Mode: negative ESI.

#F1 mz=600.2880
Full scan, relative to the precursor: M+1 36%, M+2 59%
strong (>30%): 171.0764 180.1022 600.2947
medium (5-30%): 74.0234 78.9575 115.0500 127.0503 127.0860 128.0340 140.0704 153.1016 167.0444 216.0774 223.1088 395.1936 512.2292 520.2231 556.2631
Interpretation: By mass alone: 128.0340 C5H6NO3-, 74.0234 C2H4NO2-. No formula scored well. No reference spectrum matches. Retention 228 s. Energy setting: 40.

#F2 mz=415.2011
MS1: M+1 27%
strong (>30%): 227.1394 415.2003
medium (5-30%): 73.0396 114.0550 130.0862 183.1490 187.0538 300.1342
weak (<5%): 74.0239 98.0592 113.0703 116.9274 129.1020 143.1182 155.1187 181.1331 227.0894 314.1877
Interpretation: By mass alone: 155.1187 C8H15N2O-, 114.0550 C5H8NO2-, 74.0239 C2H4NO2-, 73.0396 C2H5N2O-. Candidate ion formulas, none certain: C26H27N2O3-, score 0.41. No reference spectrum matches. Retention 227 s. Energy setting: 40.

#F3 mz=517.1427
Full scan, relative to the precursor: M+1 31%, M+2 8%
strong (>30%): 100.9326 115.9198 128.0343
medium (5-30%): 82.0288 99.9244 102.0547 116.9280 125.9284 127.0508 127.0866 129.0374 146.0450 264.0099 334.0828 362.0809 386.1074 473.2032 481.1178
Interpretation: Precursor loses 2 H2O to 481.1178. By mass alone: 128.0343 C5H6NO3-, 102.0547 C4H8NO2-, 82.0288 C4H4NO-. No formula scored well. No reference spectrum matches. Retention 228 s. Energy setting: 40.

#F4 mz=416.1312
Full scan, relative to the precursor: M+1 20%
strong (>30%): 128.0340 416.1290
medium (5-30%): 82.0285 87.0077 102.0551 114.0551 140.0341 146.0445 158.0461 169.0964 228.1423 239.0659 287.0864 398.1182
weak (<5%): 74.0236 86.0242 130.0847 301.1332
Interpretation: Likely formula C16H23N3O10 ([M-H]-, ion C16H22N3O10-). Estimated probability 0.84. Retention 229 s. Energy setting: 40.
Peak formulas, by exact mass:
  416.1290: C16H22N3O10- precursor
  398.1182: C16H20N3O9- loss of H2O
  287.0864: C11H15N2O7-
  239.0659: C10H11N2O5-
  169.0964: C8H13N2O2-
  146.0445: C5H8NO4-
  140.0341: C6H6NO3-
  128.0340: C5H6NO3-
  114.0551: C5H8NO2-
  102.0551: C4H8NO2-
  87.0077: C3H3O3-
  86.0242: C3H4NO2-
  82.0285: C4H4NO-
  74.0236: C2H4NO2-

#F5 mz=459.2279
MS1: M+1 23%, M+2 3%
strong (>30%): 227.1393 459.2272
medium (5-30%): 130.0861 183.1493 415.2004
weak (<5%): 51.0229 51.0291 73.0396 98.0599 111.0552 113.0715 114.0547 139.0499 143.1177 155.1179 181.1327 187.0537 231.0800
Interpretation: Likely formula C20H36N4O6S ([M-H]-, ion C20H35N4O6S-). Class: Carboxylic acids and derivatives. Estimated probability 0.90. Retention 228 s. Energy setting: 40.
Peak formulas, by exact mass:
  459.2272: C20H35N4O6S- precursor
  415.2004: C18H31N4O5S- loss of C2H4O
  227.1393: C11H19N2O3-
  183.1493: C10H19N2O-
  155.1179: C8H15N2O-
  139.0499: C6H7N2O2-
  130.0861: C6H12NO2-
  113.0715: C5H9N2O-
  73.0396: C2H5N2O-
  51.0229: C4H3-

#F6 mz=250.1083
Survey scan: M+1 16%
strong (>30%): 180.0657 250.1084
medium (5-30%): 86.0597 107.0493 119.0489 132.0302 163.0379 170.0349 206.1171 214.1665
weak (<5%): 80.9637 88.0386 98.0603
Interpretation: Tentatively Tyr-C4:0, CCCC(=O)NC(Cc1ccc(O)cc1)C(=O)O (C13H17NO4, [M-H]-). Class: Carboxylic acids and derivatives. Estimated probability 0.67. Retention 228 s. Energy setting: 40.
Peak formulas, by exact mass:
  250.1084: C13H16NO4- precursor
  206.1171: C12H16NO2- loss of CO2
  180.0657: C9H10NO3- loss of C4H6O
  163.0379: C9H7O3- loss of C4H9NO
  132.0302: C4H6NO4-
  119.0489: C8H7O-
  107.0493: C7H7O-
  98.0603: C5H8NO-
  88.0386: C3H6NO2-
  86.0597: C4H8NO-
Possible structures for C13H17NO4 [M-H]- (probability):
  Tyr-C4:0, CCCC(=O)NC(Cc1ccc(O)cc1)C(=O)O: 0.67
  CC(C)C(=O)NC(Cc1ccc(O)cc1)C(=O)O: 0.08
  something else: 0.25

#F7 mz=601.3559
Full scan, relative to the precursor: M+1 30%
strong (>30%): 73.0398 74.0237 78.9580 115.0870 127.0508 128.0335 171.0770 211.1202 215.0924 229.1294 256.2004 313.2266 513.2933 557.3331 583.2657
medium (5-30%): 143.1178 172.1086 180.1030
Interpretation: By mass alone: 115.0870 C5H11N2O-, 74.0237 C2H4NO2-, 73.0398 C2H5N2O-. No formula scored well. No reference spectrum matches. Retention 227 s. Energy setting: 40.

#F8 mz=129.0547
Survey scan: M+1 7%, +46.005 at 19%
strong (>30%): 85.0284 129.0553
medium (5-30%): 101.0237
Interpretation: Composition C6H9O3-; not identified further. This scan alone may not settle the call. Estimated probability 0.90. Retention 228 s. Energy setting: 40.
Peak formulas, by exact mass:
  129.0553: C6H9O3- precursor
  101.0237: C4H5O3- loss of C2H4
  85.0284: C4H5O2- loss of C2H4O
